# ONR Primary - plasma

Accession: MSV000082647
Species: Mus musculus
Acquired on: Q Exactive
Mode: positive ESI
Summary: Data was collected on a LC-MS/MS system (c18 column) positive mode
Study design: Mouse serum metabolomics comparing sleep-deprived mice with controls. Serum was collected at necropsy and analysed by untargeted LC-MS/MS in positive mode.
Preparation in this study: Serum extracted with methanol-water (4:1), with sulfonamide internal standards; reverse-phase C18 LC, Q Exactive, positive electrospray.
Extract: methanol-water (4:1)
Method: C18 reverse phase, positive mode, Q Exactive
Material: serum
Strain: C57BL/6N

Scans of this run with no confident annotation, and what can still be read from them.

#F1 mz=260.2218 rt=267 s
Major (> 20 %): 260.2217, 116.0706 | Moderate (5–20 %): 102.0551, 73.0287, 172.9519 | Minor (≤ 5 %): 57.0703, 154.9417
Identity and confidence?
Ion C14H30NO3+, likely [M+H]+ of C14H29NO3; structure open. A better scan would help confirm this. (p = 0.90).
Peaks:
m/z 260.2217 precursor
m/z 116.0706 C5H10NO2+
m/z 102.0551 C4H8NO2+
m/z 73.0287 C3H5O2+
m/z 57.0703 C4H9+
Possible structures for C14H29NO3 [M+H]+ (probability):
0.37 N,N-bis(2-hydroxyethyl)decanamide, CCCCCCCCCC(=O)N(CCO)CCO
0.63 something else

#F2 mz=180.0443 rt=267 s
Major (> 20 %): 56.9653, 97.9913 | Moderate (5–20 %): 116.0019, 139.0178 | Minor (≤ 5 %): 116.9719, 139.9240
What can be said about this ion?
Reads as calcium adduct ion (CaC6H10N3O+). (p = 0.94)

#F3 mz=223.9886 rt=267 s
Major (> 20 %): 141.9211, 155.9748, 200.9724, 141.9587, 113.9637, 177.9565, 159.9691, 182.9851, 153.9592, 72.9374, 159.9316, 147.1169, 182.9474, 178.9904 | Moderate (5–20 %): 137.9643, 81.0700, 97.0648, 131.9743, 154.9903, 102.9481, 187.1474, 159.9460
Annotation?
Likely inorganic or metal-containing ion. (p = 0.80)

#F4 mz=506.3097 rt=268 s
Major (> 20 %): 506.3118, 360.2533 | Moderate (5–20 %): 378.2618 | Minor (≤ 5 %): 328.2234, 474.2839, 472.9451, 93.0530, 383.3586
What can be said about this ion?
Ion C28H44NO7+, likely [M+H]+ of C28H43NO7; structure open. (p = 0.83).
Peaks:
m/z 506.3118 precursor
m/z 474.2839 C27H40NO6+ loss of CH4O
m/z 360.2533 C22H34NO3+

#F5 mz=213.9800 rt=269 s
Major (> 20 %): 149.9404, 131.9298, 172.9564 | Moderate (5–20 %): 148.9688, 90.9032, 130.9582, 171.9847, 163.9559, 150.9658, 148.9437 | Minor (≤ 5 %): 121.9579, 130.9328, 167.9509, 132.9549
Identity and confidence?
Likely inorganic or metal-containing ion. (p = 0.80)

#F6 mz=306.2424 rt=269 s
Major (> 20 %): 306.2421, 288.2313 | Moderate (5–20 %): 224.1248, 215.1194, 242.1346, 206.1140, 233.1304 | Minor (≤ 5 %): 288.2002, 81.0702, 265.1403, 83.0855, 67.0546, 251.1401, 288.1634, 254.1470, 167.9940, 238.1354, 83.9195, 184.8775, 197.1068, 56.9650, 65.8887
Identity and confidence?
Best ion formula, uncertain: C19H32NO2+.

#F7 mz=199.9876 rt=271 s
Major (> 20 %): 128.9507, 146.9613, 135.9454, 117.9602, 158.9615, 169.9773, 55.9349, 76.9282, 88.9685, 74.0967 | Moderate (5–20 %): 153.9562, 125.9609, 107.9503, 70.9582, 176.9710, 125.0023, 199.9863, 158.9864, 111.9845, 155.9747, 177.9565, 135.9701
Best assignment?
Likely inorganic or metal-containing ion. (p = 0.80)

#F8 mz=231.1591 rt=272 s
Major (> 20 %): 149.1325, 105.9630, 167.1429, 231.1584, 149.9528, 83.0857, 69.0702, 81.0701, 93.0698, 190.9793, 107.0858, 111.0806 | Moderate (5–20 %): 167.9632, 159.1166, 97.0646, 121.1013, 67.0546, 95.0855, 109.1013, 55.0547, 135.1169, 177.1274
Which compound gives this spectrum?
[M+H]+ of C12H22O4; a weak lead is Dodecanedioic acid, O=C(O)CCCCCCCCCCC(=O)O or something close to it. Likely class: Fatty Acyls. (p = 0.59).
Peaks:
m/z 231.1584 precursor
m/z 177.1274 C12H17O+ loss of 3 H2O
m/z 167.1429 C11H19O+ loss of CH2O2 + H2O
m/z 159.1166 C12H15+ loss of H8O4
m/z 149.1325 C11H17+ loss of CH6O4
m/z 135.1169 C10H15+ loss of C2H8O4
m/z 121.1013 C9H13+
m/z 111.0806 C7H11O+
m/z 109.1013 C8H13+
m/z 107.0858 C8H11+
m/z 97.0646 C6H9O+
m/z 95.0855 C7H11+
m/z 93.0698 C7H9+
m/z 83.0857 C6H11+
m/z 81.0701 C6H9+
m/z 69.0702 C5H9+
m/z 67.0546 C5H7+
m/z 55.0547 C4H7+
Possible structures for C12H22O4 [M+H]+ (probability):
0.59 Dodecanedioic acid, O=C(O)CCCCCCCCCCC(=O)O
0.03 3,8-dimethyldecanedioic acid, CC(CCCCC(C)CC(=O)O)CC(=O)O
0.38 something else

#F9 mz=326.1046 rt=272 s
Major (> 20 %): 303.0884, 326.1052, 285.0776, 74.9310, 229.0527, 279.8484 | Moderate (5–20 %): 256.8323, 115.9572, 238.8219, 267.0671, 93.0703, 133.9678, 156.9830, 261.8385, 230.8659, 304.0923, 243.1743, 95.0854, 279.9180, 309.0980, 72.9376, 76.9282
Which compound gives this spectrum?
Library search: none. No formula scored well. Small ions: 95.0854 C7H11+, 93.0703 C7H9+.

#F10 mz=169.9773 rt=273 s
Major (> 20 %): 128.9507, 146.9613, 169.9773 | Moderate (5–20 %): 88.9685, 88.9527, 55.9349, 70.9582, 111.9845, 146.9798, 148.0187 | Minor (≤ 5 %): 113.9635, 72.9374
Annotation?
Likely inorganic or metal-containing ion. (p = 0.80)

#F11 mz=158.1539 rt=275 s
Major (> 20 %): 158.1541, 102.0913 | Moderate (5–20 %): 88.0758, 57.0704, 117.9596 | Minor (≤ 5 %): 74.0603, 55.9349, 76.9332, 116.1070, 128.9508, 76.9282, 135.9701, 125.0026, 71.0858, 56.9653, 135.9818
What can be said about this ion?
Ion C9H20NO+, likely [M+H]+ of C9H19NO; structure open. A better scan would help confirm this. (p = 0.76).
Peaks:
m/z 158.1541 precursor
m/z 116.1070 C6H14NO+ loss of C3H6
m/z 102.0913 C5H12NO+ loss of C4H8
m/z 88.0758 C4H10NO+ loss of C5H10
m/z 74.0603 C3H8NO+ loss of C6H12
m/z 71.0858 C5H11+ loss of C4H9NO
m/z 57.0704 C4H9+
Possible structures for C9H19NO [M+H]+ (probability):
0.29 Nonanamide, CCCCCCCCC(N)=O
0.14 N-butylpentanamide, CCCCNC(=O)CCCC
0.57 something else

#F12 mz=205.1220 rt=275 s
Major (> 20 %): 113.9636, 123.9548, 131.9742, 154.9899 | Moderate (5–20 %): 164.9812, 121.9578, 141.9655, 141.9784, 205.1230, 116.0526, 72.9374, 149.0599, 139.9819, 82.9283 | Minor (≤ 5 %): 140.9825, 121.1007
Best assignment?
The ion is C13H17O2+. May be an in-source fragment. Much of the strong signal is not assigned to this ion.

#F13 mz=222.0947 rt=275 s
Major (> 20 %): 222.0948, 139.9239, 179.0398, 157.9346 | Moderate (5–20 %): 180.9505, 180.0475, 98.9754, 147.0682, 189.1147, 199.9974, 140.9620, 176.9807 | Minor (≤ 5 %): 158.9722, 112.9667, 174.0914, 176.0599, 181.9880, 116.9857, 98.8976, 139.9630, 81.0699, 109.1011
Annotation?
Best ion formula, uncertain: C12H16NOS+. This spectrum alone may not be enough to confirm it.

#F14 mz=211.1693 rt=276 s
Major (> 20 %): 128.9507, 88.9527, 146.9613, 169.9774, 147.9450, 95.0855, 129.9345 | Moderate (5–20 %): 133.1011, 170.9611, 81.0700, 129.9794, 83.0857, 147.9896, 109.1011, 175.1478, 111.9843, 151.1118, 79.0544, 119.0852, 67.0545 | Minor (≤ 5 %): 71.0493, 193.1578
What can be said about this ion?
Best ion formula, uncertain: C13H23O2+. Much of the strong signal is not assigned to this ion.

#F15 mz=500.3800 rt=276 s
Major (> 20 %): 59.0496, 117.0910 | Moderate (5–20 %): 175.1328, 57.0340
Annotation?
[M+NH4]+ of C24H50O9, probably PPG (8), CC(O)COC(C)COC(C)COC(C)COC(C)COC(C)COC(C)COC(C)CO. Likely class: Organooxygen compounds. (p = 0.72).
Peaks:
m/z 175.1328 C9H19O3+
m/z 117.0910 C6H13O2+
m/z 59.0496 C3H7O+
m/z 57.0340 C3H5O+
Possible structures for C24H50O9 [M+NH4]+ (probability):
0.72 PPG (8), CC(O)COC(C)COC(C)COC(C)COC(C)COC(C)COC(C)COC(C)CO
0.06 CC(O)COC(C)COC(C)COC(C)COCC(C)OCC(C)OCC(C)OCC(C)O
0.22 something else

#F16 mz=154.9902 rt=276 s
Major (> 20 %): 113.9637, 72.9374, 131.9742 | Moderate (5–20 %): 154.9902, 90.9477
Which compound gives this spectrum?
Likely inorganic or metal-containing ion. (p = 0.80)

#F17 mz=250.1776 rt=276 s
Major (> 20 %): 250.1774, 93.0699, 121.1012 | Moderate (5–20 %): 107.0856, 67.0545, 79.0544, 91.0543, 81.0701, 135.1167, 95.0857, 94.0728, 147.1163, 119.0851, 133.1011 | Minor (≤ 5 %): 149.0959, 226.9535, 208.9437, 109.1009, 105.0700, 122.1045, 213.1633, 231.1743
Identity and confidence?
[M+Na]+ of C13H25NO2; a weak lead is 13-aminotridec-8-enoic acid, NCCCCC=CCCCCCCC(=O)O or something close to it. This ion alone may not settle the call. (p = 0.61).
Peaks:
m/z 250.1774 precursor
m/z 149.0959 C10H13O+
m/z 147.1163 C11H15+
m/z 135.1167 C10H15+
m/z 133.1011 C10H13+
m/z 121.1012 C9H13+
m/z 119.0851 C9H11+
m/z 109.1009 C8H13+
m/z 107.0856 C8H11+
m/z 105.0700 C8H9+
m/z 95.0857 C7H11+
m/z 93.0699 C7H9+
m/z 91.0543 C7H7+
m/z 81.0701 C6H9+
m/z 79.0544 C6H7+
m/z 67.0545 C5H7+

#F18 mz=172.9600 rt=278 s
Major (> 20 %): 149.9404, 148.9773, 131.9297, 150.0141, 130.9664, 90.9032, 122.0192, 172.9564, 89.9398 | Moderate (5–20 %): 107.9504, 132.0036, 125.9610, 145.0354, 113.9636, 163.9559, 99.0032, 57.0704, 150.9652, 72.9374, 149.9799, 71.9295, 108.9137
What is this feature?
Likely inorganic or metal-containing ion. (p = 0.80)

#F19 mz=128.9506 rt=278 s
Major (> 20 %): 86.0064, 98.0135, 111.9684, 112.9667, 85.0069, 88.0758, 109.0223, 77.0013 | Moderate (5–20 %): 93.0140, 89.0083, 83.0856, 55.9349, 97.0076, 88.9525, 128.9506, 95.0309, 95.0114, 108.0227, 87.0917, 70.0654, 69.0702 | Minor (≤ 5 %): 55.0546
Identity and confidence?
Best ion formula, uncertain: C2H3Cl2O2+. This spectrum alone may not be enough to confirm it. Much of the strong signal is not assigned to this ion.

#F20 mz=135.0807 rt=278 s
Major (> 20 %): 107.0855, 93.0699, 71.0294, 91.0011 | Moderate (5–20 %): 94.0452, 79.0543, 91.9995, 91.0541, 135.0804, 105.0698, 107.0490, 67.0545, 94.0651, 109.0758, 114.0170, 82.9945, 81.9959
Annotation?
Ion C9H11O+, likely [M+H]+ of C9H10O; structure open. (p = 0.79).
Peaks:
m/z 135.0804 precursor
m/z 107.0855 C8H11+ loss of CO
m/z 107.0490 C7H7O+ loss of C2H4
m/z 105.0698 C8H9+ loss of CH2O
m/z 93.0699 C7H9+ loss of C2H2O
m/z 91.0541 C7H7+ loss of C2H4O
m/z 79.0543 C6H7+ loss of C3H4O
m/z 67.0545 C5H7+ loss of C4H4O

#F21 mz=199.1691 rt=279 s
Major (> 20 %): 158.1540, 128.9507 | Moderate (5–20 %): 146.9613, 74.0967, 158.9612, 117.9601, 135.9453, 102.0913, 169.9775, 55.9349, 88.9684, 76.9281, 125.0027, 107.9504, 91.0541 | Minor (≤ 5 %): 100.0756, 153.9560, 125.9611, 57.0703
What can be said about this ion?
Ion C12H23O2+, likely [M+H]+ of C12H22O2; structure open. Much of the strong signal is not assigned to this ion.

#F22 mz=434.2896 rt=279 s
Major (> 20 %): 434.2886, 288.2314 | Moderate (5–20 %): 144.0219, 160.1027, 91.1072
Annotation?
Best ion formula, uncertain: C25H40NO5+. (p = 0.88).
Peaks:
m/z 434.2886 precursor
m/z 288.2314 C19H30NO+
